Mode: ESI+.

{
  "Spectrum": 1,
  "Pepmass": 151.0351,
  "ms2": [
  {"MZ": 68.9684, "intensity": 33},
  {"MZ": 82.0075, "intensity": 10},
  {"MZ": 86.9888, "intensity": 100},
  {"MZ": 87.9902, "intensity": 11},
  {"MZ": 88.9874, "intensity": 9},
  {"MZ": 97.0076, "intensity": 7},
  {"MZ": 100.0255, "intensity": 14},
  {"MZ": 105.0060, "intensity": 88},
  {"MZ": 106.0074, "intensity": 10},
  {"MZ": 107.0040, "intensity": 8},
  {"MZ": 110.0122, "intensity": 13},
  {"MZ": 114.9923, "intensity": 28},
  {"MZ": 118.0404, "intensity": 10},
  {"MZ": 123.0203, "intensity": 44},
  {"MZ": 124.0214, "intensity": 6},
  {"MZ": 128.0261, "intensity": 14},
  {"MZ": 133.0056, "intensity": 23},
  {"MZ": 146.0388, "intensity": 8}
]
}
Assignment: Likely magnesium adduct ion: MgC5H7N2O2+. A better scan would help confirm this. Confidence 0.71. tR 35 s.

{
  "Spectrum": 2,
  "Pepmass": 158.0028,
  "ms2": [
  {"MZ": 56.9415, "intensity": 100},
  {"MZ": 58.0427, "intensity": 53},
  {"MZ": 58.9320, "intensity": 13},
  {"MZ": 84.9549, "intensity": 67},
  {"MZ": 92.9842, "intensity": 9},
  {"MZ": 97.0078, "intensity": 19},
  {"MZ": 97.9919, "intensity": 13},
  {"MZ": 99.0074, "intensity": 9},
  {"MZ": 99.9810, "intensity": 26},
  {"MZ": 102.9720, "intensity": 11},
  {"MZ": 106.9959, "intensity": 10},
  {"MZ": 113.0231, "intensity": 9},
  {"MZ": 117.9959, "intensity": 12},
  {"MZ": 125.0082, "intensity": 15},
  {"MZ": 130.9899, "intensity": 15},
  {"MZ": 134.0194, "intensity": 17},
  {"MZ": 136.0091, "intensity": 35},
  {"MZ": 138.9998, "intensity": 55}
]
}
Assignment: By mass alone: 113.0231 C5H5O3+, 99.0074 C4H3O3+. tR 62 s.

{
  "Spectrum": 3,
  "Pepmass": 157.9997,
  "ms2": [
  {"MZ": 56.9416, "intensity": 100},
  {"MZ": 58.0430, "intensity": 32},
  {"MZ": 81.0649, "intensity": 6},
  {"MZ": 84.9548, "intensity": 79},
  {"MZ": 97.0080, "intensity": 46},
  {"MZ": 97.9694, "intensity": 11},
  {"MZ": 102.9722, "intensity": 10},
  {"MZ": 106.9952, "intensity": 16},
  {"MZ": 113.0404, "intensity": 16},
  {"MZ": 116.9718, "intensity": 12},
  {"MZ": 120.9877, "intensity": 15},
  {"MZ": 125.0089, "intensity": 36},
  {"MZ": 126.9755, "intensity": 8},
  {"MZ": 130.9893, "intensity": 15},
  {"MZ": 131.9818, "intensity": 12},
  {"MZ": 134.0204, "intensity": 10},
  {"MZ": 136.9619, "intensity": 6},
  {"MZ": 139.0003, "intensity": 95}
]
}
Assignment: Likely calcium adduct ion: CaC6H7ONa+. A better scan would help confirm this. Confidence 0.78. tR 128 s.

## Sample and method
Organism or sample type: Taonia atomaria
Acquired on: LCMS-qTOF
Preparation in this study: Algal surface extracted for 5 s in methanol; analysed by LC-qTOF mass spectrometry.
Study design: Surface metabolites of the brown alga Taonia atomaria were extracted by a brief methanol dip as part of the EMBRC-France EMPREINTES project.
Material: algal surface extract
Extract: methanol, 5 s surface dip
Data set: Taonia atomaria EMPREINTES project
